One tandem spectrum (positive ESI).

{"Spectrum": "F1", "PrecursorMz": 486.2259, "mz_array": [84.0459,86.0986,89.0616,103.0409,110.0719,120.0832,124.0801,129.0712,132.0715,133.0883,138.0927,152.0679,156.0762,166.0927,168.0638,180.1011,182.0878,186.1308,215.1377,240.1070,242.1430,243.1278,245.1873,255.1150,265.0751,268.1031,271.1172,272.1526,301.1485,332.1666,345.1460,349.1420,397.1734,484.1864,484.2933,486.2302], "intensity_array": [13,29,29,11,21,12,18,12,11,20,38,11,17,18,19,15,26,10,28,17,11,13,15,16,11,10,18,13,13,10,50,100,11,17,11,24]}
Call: By mass alone: 138.0927 C8H12NO+, 129.0712 C10H9+. Observed at 2.8 min.

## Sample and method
Species: Homo sapiens
Mass spectrometer: maXis
Preparation in this study: Fecal extracts analysed by untargeted LC-MS/MS on a Bruker maXis qTOF mass spectrometer.
Method: maXis qTOF LC-MS/MS
Material: feces
Plant types per week: fewer than 5
Project: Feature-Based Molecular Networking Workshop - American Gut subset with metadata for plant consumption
